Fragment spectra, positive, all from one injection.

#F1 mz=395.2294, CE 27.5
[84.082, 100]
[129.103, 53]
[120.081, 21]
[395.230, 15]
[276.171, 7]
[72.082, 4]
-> Tentatively Lys-Thr-Phe, CC(O)C(NC(=O)C(N)CCCCN)C(=O)NC(Cc1ccccc1)C(=O)O or a related isomer (C19H30N4O5, [M+H]+).
Structure candidates for C19H30N4O5 [M+H]+, most likely first: Lys-Thr-Phe, CC(O)C(NC(=O)C(N)CCCCN)C(=O)NC(Cc1ccccc1)C(=O)O, p=0.51; something else, p=0.49
Annotated peaks: 395.230 = precursor; 276.171 = C15H22N3O2+ (loss of C4H9NO3); 129.103 = C6H13N2O+; 120.081 = C8H10N+; 84.082 = C5H10N+; 72.082 = C4H10N+

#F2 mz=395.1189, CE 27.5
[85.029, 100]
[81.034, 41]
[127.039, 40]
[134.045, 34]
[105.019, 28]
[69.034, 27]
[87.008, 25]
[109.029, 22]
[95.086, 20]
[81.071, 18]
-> C15H23O12+; most likely C15H22O12 as [M+H]+. No structure assigned.
Annotated peaks: 127.039 = C6H7O3+; 109.029 = C6H5O2+; 105.019 = C3H5O4+; 95.086 = C7H11+; 87.008 = C3H3O3+; 85.029 = C4H5O2+; 81.071 = C6H9+; 81.034 = C5H5O+; 69.034 = C4H5O+

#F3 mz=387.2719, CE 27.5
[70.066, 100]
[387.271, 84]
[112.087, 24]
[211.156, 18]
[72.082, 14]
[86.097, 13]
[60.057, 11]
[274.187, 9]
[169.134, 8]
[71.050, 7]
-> C17H35N6O4+; most likely C17H34N6O4 as [M+H]+. No structure assigned. Class: Polypeptides.
Structure candidates for C17H34N6O4 [M+H]+, most likely first: Arg-Val-Ile, CCC(C)C(NC(=O)C(NC(=O)C(N)CCCN=C(N)N)C(C)C)C(=O)O, p=0.17; Arg-Val-Leu, CC(C)CC(NC(=O)C(NC(=O)C(N)CCCN=C(N)N)C(C)C)C(=O)O, p=0.09; something else, p=0.74
Annotated peaks: 387.271 = precursor; 274.187 = C11H24N5O3+ (loss of C6H11NO); 211.156 = C10H19N4O+ (loss of C7H16N2O3); 169.134 = C9H17N2O+; 112.087 = C5H10N3+; 86.097 = C5H12N+; 72.082 = C4H10N+; 71.050 = C4H7O+; 70.066 = C4H8N+

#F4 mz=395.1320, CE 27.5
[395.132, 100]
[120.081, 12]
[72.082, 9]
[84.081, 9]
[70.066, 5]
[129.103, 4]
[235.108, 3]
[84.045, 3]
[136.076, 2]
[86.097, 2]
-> Low-mass fragments fit 136.076 C8H10NO+, 129.103 C6H13N2O+, 120.081 C8H10N+, 86.097 C5H12N+, 84.081 C5H10N+, 84.045 C4H6NO+.

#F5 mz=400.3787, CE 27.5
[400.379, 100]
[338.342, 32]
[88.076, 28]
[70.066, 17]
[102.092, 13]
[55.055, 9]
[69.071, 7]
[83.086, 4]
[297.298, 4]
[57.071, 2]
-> C24H50NO3+; most likely C24H49NO3 as [M+H]+. No structure assigned.
Structure candidates, most likely first: CCCCCCCCC=CCCCCCCCCN(CCO)CCOCCO as [M+H]+, p=0.34; tris(2-hydroxyethyl)-[(Z)-octadec-9-enyl]azanium, CCCCCCCCC=CCCCCCCCC[N+](CCO)(CCO)CCO as [M]+, p=0.04; something else, p=0.62
Annotated peaks: 400.379 = precursor; 338.342 = C22H44NO+ (loss of C2H6O2); 102.092 = C5H12NO+; 88.076 = C4H10NO+; 83.086 = C6H11+; 70.066 = C4H8N+; 69.071 = C5H9+; 57.071 = C4H9+; 55.055 = C4H7+

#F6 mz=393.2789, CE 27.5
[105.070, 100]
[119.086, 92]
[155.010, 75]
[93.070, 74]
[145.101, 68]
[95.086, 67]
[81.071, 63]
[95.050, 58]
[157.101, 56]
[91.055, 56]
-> C27H37O2+; most likely C27H36O2 as [M+H]+. No structure assigned.
Structure candidates for C27H36O2 [M+H]+, most likely first: 3-hydroxy-10'-apo-alpha-carotenal, CC(C=CC=O)=CC=CC=C(C)C=CC=C(C)C=CC1C(C)=CC(O)CC1(C)C, p=0.37; something else, p=0.63
Annotated peaks: 157.101 = C12H13+; 145.101 = C11H13+; 119.086 = C9H11+; 105.070 = C8H9+; 95.086 = C7H11+; 95.050 = C6H7O+; 93.070 = C7H9+; 91.055 = C7H7+; 81.071 = C6H9+

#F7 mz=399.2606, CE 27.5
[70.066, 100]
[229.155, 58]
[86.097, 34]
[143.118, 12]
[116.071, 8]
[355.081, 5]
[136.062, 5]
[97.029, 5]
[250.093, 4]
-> Tentatively CCC(C)C(NC(=O)C1CCCN1C(=O)C(NC(=O)C(C)N)C(C)C)C(=O)O or a related isomer (C19H34N4O5, [M+H]+).
Structure candidates for C19H34N4O5 [M+H]+, most likely first: CCC(C)C(NC(=O)C1CCCN1C(=O)C(NC(=O)C(C)N)C(C)C)C(=O)O, p=0.36; CC(C)CC(NC(=O)C1CCCN1C(=O)C(NC(=O)C(C)N)C(C)C)C(=O)O (in silico), p=0.03; something else, p=0.61
Annotated peaks: 229.155 = C11H21N2O3+ (loss of C8H14N2O2); 143.118 = C7H15N2O+; 136.062 = C4H10NO4+; 116.071 = C5H10NO2+; 97.029 = C5H5O2+; 86.097 = C5H12N+; 70.066 = C4H8N+

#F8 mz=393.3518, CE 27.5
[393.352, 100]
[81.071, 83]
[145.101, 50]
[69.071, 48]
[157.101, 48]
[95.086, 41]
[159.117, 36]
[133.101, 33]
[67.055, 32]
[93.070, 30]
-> Tentative composition C29H45+.
Annotated peaks: 393.352 = precursor; 159.117 = C12H15+; 157.101 = C12H13+; 145.101 = C11H13+; 133.101 = C10H13+; 95.086 = C7H11+; 93.070 = C7H9+; 81.071 = C6H9+; 69.071 = C5H9+; 67.055 = C5H7+

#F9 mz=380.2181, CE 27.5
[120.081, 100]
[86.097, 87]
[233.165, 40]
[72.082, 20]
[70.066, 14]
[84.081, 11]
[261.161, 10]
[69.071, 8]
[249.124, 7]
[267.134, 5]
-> Tentatively Leu-Phe-Thr, CC(C)CC(N)C(=O)NC(Cc1ccccc1)C(=O)NC(C(=O)O)C(C)O or a related isomer (C19H29N3O5, [M+H]+).
Structure candidates for C19H29N3O5 [M+H]+, most likely first: Ile-Phe-Thr, CCC(C)C(N)C(=O)NC(Cc1ccccc1)C(=O)NC(C(=O)O)C(C)O, p=0.22; Leu-Phe-Thr, CC(C)CC(N)C(=O)NC(Cc1ccccc1)C(=O)NC(C(=O)O)C(C)O, p=0.19; something else, p=0.59
Annotated peaks: 267.134 = C13H19N2O4+ (loss of C6H11NO); 261.161 = C15H21N2O2+ (loss of C4H9NO3); 249.124 = C13H17N2O3+ (loss of C6H13NO2); 233.165 = C14H21N2O+ (loss of C5H9NO4); 120.081 = C8H10N+; 86.097 = C5H12N+; 84.081 = C5H10N+; 72.082 = C4H10N+; 70.066 = C4H8N+; 69.071 = C5H9+

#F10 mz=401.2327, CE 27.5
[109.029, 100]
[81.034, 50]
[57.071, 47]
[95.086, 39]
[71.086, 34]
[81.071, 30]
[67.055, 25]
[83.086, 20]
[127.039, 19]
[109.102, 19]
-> Low-mass fragments fit 127.039 C6H7O3+, 109.102 C8H13+, 109.029 C6H5O2+, 95.086 C7H11+, 83.086 C6H11+, 81.071 C6H9+, 81.034 C5H5O+.

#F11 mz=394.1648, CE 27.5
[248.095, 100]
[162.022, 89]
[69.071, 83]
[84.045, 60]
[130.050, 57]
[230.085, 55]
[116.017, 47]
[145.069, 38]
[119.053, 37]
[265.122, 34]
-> Tentatively NC(CCC(=O)NC(CSCCCCCO)C(=O)NCC(=O)O)C(=O)O or a related isomer (C15H27N3O7S, [M+H]+).
Structure candidates for C15H27N3O7S [M+H]+, most likely first: NC(CCC(=O)NC(CSCCCCCO)C(=O)NCC(=O)O)C(=O)O, p=0.11; CCCC(O)CSCC(NC(=O)CCC(N)C(=O)O)C(=O)NCC(=O)O, p=0.06; something else, p=0.83
Annotated peaks: 265.122 = C10H21N2O4S+ (loss of C5H7NO3); 248.095 = C10H18NO4S+ (loss of C5H10N2O3); 230.085 = C10H16NO3S+ (loss of C5H12N2O4); 162.022 = C5H8NO3S+; 145.069 = C7H13OS+; 130.050 = C5H8NO3+; 119.053 = C5H11OS+; 116.017 = C4H6NOS+; 84.045 = C4H6NO+; 69.071 = C5H9+

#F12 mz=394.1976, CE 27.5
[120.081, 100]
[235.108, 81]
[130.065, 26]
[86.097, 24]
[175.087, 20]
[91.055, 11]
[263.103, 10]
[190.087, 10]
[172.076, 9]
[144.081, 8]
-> C19H28N3O6+; most likely C19H27N3O6 as [M+H]+. No structure assigned.
Structure candidates for C19H27N3O6 [M+H]+, most likely first: Asp-Phe-Leu, CC(C)CC(NC(=O)C(Cc1ccccc1)NC(=O)C(N)CC(=O)O)C(=O)O, p=0.30; Asp-Phe-Ile, CCC(C)C(NC(=O)C(Cc1ccccc1)NC(=O)C(N)CC(=O)O)C(=O)O, p=0.18; something else, p=0.52
Annotated peaks: 263.103 = C13H15N2O4+ (loss of C6H13NO2); 235.108 = C12H15N2O3+ (loss of C7H13NO3); 190.087 = C11H12NO2+; 175.087 = C10H11N2O+; 172.076 = C11H10NO+; 144.081 = C10H10N+; 130.065 = C9H8N+; 120.081 = C8H10N+; 91.055 = C7H7+; 86.097 = C5H12N+

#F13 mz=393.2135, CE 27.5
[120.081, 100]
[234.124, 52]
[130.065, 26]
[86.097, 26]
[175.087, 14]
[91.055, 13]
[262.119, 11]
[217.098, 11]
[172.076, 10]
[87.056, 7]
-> Tentatively Asn-Phe-Leu, CC(C)CC(NC(=O)C(Cc1ccccc1)NC(=O)C(N)CC(N)=O)C(=O)O or a related isomer (C19H28N4O5, [M+H]+).
Structure candidates for C19H28N4O5 [M+H]+, most likely first: Asn-Phe-Leu, CC(C)CC(NC(=O)C(Cc1ccccc1)NC(=O)C(N)CC(N)=O)C(=O)O, p=0.32; Asn-Phe-Ile, CCC(C)C(NC(=O)C(Cc1ccccc1)NC(=O)C(N)CC(N)=O)C(=O)O, p=0.09; something else, p=0.59
Annotated peaks: 262.119 = C13H16N3O3+ (loss of C6H13NO2); 234.124 = C12H16N3O2+ (loss of C7H13NO3); 217.098 = C12H13N2O2+ (loss of C7H16N2O3); 175.087 = C10H11N2O+; 172.076 = C11H10NO+; 130.065 = C9H8N+; 120.081 = C8H10N+; 91.055 = C7H7+; 87.056 = C3H7N2O+; 86.097 = C5H12N+

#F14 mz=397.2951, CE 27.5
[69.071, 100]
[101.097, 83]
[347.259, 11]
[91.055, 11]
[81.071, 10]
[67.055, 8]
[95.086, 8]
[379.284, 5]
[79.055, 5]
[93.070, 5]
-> C23H41O5+; most likely C23H40O5 as [M+H]+. No structure assigned.
Annotated peaks: 379.284 = C23H39O4+ (loss of H2O); 347.259 = C22H35O3+ (loss of CH6O2); 101.097 = C6H13O+; 95.086 = C7H11+; 93.070 = C7H9+; 91.055 = C7H7+; 81.071 = C6H9+; 79.055 = C6H7+; 69.071 = C5H9+; 67.055 = C5H7+

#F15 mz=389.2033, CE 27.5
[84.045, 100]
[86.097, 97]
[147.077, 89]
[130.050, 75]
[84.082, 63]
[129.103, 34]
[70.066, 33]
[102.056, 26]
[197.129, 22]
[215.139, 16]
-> Tentatively Leu-Glu-Gln, CC(C)CC(N)C(=O)NC(CCC(=O)O)C(=O)NC(CCC(N)=O)C(=O)O or a related isomer (C16H28N4O7, [M+H]+).
Structure candidates for C16H28N4O7 [M+H]+, most likely first: Leu-Glu-Gln, CC(C)CC(N)C(=O)NC(CCC(=O)O)C(=O)NC(CCC(N)=O)C(=O)O, p=0.07; Glu-Ile-Gln, CCC(C)C(NC(=O)C(N)CCC(=O)O)C(=O)NC(CCC(N)=O)C(=O)O, p=0.03; something else, p=0.90
Annotated peaks: 215.139 = C10H19N2O3+ (loss of C6H10N2O4); 197.129 = C10H17N2O2+ (loss of C6H12N2O5); 147.077 = C5H11N2O3+; 130.050 = C5H8NO3+; 129.103 = C6H13N2O+; 102.056 = C4H8NO2+; 86.097 = C5H12N+; 84.082 = C5H10N+; 84.045 = C4H6NO+; 70.066 = C4H8N+

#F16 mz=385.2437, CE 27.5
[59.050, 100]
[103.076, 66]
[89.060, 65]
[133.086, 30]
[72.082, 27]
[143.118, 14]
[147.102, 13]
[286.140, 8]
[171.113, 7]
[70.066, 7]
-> Tentatively COCCOCCOCCOCCOCCOCCOCCOCCO (C17H36O9, [M+H]+).
Structure candidates for C17H36O9 [M+H]+, most likely first: COCCOCCOCCOCCOCCOCCOCCOCCO, p=0.68; something else, p=0.32
Annotated peaks: 147.102 = C7H15O3+; 133.086 = C6H13O3+; 103.076 = C5H11O2+; 89.060 = C4H9O2+; 59.050 = C3H7O+

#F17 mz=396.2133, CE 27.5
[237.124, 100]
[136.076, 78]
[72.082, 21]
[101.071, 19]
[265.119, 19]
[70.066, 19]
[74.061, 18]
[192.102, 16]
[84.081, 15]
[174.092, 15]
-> Tentatively Thr-Tyr-Ile, CCC(C)C(NC(=O)C(Cc1ccc(O)cc1)NC(=O)C(N)C(C)O)C(=O)O or a related isomer (C19H29N3O6, [M+H]+).
Annotated peaks: 265.119 = C13H17N2O4+ (loss of C6H13NO2); 237.124 = C12H17N2O3+ (loss of C7H13NO3); 192.102 = C11H14NO2+; 174.092 = C11H12NO+; 136.076 = C8H10NO+; 101.071 = C4H9N2O+; 84.081 = C5H10N+; 74.061 = C3H8NO+; 72.082 = C4H10N+; 70.066 = C4H8N+

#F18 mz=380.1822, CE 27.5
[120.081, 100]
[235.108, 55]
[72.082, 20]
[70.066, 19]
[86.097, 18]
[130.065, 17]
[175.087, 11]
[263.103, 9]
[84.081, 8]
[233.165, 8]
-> Tentatively Asp-Phe-Val, CC(C)C(NC(=O)C(Cc1ccccc1)NC(=O)C(N)CC(=O)O)C(=O)O or a related isomer (C18H25N3O6, [M+H]+).
Structure candidates for C18H25N3O6 [M+H]+, most likely first: Asp-Phe-Val, CC(C)C(NC(=O)C(Cc1ccccc1)NC(=O)C(N)CC(=O)O)C(=O)O, p=0.64; something else, p=0.36
Annotated peaks: 263.103 = C13H15N2O4+ (loss of C5H11NO2); 235.108 = C12H15N2O3+ (loss of C6H11NO3); 233.165 = C14H21N2O+ (loss of C4H5NO5); 175.087 = C10H11N2O+; 130.065 = C9H8N+; 120.081 = C8H10N+; 86.097 = C5H12N+; 84.081 = C5H10N+; 72.082 = C4H10N+; 70.066 = C4H8N+

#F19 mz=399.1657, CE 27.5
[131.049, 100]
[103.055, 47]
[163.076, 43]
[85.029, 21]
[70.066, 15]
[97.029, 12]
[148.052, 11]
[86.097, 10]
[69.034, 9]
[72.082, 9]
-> Low-mass fragments fit 103.055 C8H7+, 97.029 C5H5O2+, 86.097 C5H12N+, 85.029 C4H5O2+.

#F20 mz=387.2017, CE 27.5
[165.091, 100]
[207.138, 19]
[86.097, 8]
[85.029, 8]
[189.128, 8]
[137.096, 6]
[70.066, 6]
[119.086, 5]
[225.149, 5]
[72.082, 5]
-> C19H31O8+; most likely C19H30O8 as [M+H]+. No structure assigned.
Annotated peaks: 225.149 = C13H21O3+ (loss of C6H10O5); 207.138 = C13H19O2+ (loss of C6H12O6); 189.128 = C13H17O+ (loss of C6H14O7); 165.091 = C10H13O2+; 137.096 = C9H13O+; 119.086 = C9H11+; 85.029 = C4H5O2+

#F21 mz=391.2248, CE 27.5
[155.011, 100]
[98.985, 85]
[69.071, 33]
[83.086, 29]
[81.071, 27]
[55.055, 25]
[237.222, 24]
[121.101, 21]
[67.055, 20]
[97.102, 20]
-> Tentative composition C19H36O6P+.
Annotated peaks: 237.222 = C16H29O+ (loss of C3H7O5P); 155.011 = C3H8O5P+; 121.101 = C9H13+; 98.985 = H4O4P+; 97.102 = C7H13+; 83.086 = C6H11+; 81.071 = C6H9+; 69.071 = C5H9+; 67.055 = C5H7+; 55.055 = C4H7+

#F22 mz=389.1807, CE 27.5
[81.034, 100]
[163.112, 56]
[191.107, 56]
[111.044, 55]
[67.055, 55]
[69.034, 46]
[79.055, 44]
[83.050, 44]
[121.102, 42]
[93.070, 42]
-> C18H29O9+; most likely C18H28O9 as [M+H]+. No structure assigned.
Annotated peaks: 191.107 = C12H15O2+ (loss of C6H14O7); 163.112 = C11H15O+; 121.102 = C9H13+; 111.044 = C6H7O2+; 93.070 = C7H9+; 83.050 = C5H7O+; 81.034 = C5H5O+; 79.055 = C6H7+; 69.034 = C4H5O+; 67.055 = C5H7+

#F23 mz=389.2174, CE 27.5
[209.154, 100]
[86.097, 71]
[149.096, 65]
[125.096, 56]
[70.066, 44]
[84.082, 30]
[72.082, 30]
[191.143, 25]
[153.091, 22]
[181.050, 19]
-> Precursor loses C6H12O6 to 209.154. Low-mass fragments fit 149.096 C10H13O+, 125.096 C8H13O+, 86.097 C5H12N+, 72.082 C4H10N+.

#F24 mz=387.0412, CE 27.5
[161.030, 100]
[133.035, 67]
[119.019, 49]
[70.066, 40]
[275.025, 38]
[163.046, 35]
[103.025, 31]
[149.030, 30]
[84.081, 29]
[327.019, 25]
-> Low-mass fragments fit 84.081 C5H10N+.

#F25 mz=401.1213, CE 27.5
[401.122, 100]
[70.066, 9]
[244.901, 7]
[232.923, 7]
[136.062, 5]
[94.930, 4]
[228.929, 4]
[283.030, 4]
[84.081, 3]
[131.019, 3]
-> Low-mass fragments fit 136.062 C5H6N5+, 84.081 C5H10N+.

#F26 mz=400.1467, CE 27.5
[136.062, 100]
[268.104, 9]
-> Tentatively Nc1ncnc2c1ncn2C1OC(COC2OC(CO)C(O)C2O)C(O)C1O or a related isomer (C15H21N5O8, [M+H]+).
Structure candidates for C15H21N5O8 [M+H]+, most likely first: Nc1ncnc2c1ncn2C1OC(COC2OC(CO)C(O)C2O)C(O)C1O, p=0.34; Nc1ncnc2c1ncn2C1OC(CO)C(OC2OC(CO)C(O)C2O)C1O, p=0.18; Nc1ncnc2c1ncn2C1OC(CO)C(O)C1OC1OC(CO)C(O)C1O, p=0.11; Nc1ncnc2c1ncn2C1OC(COC2OCC(O)C(O)C2O)C(O)C1O, p=0.04; OCC1OC(Nc2ncnc3c2ncn3C2OC(CO)C(O)C2O)C(O)C1O, p=0.04; something else, p=0.29
Annotated peaks: 268.104 = C10H14N5O4+ (loss of C5H8O4); 136.062 = C5H6N5+

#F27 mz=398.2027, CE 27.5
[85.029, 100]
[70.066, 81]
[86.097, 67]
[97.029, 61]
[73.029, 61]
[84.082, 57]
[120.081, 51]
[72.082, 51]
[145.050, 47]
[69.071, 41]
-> Low-mass fragments fit 120.081 C8H10N+, 97.029 C5H5O2+, 86.097 C5H12N+, 85.029 C4H5O2+, 84.082 C5H10N+.

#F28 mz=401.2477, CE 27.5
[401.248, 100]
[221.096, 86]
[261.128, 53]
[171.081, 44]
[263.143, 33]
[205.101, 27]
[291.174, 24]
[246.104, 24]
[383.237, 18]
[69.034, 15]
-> Tentative composition C28H33O2+.
Annotated peaks: 401.248 = precursor; 383.237 = C28H31O+ (loss of H2O); 263.143 = C19H19O+ (loss of C9H14O); 261.128 = C19H17O+ (loss of C9H16O); 246.104 = C18H14O+•; 221.096 = C16H13O+ (loss of C12H20O); 205.101 = C16H13+ (loss of C12H20O2); 171.081 = C12H11O+; 69.034 = C4H5O+

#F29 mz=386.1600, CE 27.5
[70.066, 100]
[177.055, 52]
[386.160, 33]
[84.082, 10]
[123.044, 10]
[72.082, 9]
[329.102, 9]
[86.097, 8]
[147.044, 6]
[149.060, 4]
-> Low-mass fragments fit 123.044 C7H7O2+, 86.097 C5H12N+, 84.082 C5H10N+.

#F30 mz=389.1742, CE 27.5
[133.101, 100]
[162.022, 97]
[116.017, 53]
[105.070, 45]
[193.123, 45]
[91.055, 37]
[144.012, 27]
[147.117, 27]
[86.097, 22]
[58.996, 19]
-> Tentative formulas, best first: C17H29N2O6S+ (89% of fragment height). Assuming C17H29N2O6S+: assigned ions: 193.123 C12H17O2+, 162.022 C5H8NO3S+, 147.117 C11H15+, 144.012 C5H6NO2S+, 133.101 C10H13+, 116.017 C4H6NOS+, 105.070 C8H9+, 91.055 C7H7+, 86.097 C5H12N+, 58.996 C2H3S+.

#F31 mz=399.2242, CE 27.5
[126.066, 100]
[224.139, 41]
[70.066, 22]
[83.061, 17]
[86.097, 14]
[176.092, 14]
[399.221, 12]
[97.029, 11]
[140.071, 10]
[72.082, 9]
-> Tentative formulas, best first: C18H31N4O6+ (74% of fragment height). Top candidate: [M+H]+ of C18H30N4O6. Assuming C18H31N4O6+: fragments: 224.139 C11H18N3O2+, 176.092 C7H14NO4+, 140.071 C7H10NO2+, 126.066 C5H8N3O+, 97.029 C5H5O2+, 86.097 C5H12N+, 83.061 C4H7N2+, 72.082 C4H10N+, 70.066 C4H8N+.

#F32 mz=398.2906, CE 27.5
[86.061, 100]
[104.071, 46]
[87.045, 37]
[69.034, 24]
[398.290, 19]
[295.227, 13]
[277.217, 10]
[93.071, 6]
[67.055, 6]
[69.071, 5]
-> C22H40NO5+; most likely C22H39NO5 as [M+H]+. No structure assigned.
Annotated peaks: 398.290 = precursor; 295.227 = C18H31O3+ (loss of C4H9NO2); 277.217 = C18H29O2+ (loss of C4H11NO3); 104.071 = C4H10NO2+; 93.071 = C7H9+; 87.045 = C4H7O2+; 86.061 = C4H8NO+; 69.071 = C5H9+; 69.034 = C4H5O+; 67.055 = C5H7+

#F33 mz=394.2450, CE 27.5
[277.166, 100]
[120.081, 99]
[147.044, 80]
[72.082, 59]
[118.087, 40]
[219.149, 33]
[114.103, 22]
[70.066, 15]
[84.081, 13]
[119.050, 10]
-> Tentative composition C19H32N5O4+.
Annotated peaks: 277.166 = C14H21N4O2+ (loss of C5H11NO2); 219.149 = C13H19N2O+ (loss of C6H13N3O3); 147.044 = C9H7O2+; 120.081 = C8H10N+; 119.050 = C8H7O+; 118.087 = C5H12NO2+; 114.103 = C5H12N3+; 84.081 = C5H10N+; 72.082 = C4H10N+; 70.066 = C4H8N+

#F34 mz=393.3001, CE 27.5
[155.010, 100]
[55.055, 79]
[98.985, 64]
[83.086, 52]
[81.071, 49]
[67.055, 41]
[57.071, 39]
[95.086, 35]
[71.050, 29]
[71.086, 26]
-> Low-mass fragments fit 95.086 C7H11+, 83.086 C6H11+, 81.071 C6H9+.

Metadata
Organism listed for the study: Lycium chinense
MS platform: Q Exactive
Project: Reference metabolome of Lycium chinense, several tissues, redundant spectra removed
